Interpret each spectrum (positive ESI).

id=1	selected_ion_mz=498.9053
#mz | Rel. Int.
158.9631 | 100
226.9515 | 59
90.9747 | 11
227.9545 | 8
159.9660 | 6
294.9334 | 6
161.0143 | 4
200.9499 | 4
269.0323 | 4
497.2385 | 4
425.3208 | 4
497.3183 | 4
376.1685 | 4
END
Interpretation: Reads as inorganic or metal-containing ion. RT = 2401 s

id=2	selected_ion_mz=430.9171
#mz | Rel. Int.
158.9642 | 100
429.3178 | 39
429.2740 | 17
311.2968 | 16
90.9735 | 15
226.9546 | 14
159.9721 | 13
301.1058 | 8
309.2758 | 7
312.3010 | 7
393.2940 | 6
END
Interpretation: Reads as inorganic or metal-containing ion. RT = 2408 s

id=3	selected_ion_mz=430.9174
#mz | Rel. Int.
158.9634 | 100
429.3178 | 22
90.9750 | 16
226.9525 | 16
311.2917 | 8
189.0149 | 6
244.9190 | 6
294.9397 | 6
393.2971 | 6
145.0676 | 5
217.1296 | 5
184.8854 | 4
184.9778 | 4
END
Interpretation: Reads as inorganic or metal-containing ion. RT = 2405 s

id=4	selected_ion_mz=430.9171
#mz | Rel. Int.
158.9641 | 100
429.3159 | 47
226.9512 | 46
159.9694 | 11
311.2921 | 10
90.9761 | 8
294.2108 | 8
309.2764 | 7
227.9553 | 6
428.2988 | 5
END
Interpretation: Reads as inorganic or metal-containing ion. RT = 2409 s

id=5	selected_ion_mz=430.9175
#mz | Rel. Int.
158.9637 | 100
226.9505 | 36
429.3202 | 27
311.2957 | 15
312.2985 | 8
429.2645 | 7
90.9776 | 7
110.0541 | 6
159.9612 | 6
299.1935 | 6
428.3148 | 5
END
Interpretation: Reads as inorganic or metal-containing ion. RT = 2407 s

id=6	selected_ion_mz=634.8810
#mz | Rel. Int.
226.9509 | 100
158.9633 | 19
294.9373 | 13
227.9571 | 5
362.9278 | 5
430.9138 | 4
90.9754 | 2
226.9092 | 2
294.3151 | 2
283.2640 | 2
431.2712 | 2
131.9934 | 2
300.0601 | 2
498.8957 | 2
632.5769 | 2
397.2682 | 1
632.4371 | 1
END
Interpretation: Reads as inorganic or metal-containing ion. RT = 2401 s

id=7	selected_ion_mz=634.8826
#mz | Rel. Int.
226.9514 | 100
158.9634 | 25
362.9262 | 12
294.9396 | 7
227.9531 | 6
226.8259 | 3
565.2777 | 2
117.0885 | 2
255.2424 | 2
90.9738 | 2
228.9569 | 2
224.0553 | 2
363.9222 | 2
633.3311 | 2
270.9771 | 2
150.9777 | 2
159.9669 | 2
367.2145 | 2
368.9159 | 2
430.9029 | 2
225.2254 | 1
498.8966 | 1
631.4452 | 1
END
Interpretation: Reads as inorganic or metal-containing ion. RT = 2404 s

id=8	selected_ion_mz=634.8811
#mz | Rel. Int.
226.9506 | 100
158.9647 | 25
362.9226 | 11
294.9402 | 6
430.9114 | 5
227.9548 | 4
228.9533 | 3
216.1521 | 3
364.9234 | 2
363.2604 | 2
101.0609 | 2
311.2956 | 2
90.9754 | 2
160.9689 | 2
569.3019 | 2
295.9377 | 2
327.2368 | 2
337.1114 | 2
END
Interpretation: Reads as inorganic or metal-containing ion. RT = 2405 s

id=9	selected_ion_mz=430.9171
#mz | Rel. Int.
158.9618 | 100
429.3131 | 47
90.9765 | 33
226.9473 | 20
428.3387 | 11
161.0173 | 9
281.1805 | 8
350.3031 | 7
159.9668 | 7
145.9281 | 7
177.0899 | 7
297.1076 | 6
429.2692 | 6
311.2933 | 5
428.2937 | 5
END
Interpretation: Reads as inorganic or metal-containing ion. RT = 2398 s

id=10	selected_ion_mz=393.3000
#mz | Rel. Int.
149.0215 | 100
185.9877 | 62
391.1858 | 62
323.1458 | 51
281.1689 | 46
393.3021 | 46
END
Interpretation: Tentative composition C22H42NaO4+. RT = 2404 s

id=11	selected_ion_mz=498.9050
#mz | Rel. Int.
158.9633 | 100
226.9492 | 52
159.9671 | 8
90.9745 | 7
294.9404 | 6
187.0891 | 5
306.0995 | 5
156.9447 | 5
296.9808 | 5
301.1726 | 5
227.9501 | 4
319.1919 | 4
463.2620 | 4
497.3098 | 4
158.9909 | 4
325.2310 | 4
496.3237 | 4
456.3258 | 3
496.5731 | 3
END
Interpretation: Reads as inorganic or metal-containing ion. RT = 2398 s

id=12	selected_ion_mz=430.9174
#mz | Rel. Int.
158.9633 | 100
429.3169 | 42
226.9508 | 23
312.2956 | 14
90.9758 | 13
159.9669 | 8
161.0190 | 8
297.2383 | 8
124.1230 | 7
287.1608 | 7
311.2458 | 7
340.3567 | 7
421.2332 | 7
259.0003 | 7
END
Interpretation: Reads as inorganic or metal-containing ion. RT = 2399 s

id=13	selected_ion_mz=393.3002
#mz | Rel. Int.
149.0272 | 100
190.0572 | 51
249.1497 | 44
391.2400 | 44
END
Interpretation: Tentative composition C22H42NaO4+. RT = 2397 s

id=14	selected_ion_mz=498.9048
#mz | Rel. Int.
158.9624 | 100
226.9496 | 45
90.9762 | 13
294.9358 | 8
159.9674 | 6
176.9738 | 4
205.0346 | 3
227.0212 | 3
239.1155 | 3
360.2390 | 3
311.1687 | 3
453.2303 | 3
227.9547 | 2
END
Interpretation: Reads as inorganic or metal-containing ion. RT = 2400 s

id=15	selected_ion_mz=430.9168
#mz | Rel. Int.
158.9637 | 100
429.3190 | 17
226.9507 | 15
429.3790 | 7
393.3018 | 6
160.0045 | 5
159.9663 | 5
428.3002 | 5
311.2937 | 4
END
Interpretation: Reads as inorganic or metal-containing ion. RT = 2404 s

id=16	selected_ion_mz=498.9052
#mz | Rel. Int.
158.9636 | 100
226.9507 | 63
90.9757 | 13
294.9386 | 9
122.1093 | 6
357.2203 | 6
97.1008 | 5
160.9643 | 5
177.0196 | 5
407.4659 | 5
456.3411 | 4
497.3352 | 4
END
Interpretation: Reads as inorganic or metal-containing ion. RT = 2404 s

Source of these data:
Sample origin: Pseudomonas aeruginosa
Mass spectrometer: maXis
Preparation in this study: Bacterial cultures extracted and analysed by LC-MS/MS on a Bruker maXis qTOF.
Sample: treatment: pyocyanin; strain: PAO1 phzF2 transposon mutant; genotype: phzF2 transposon insertion mutant
Study: Paeruginosa PAO1 - PhzF2 metabolomics
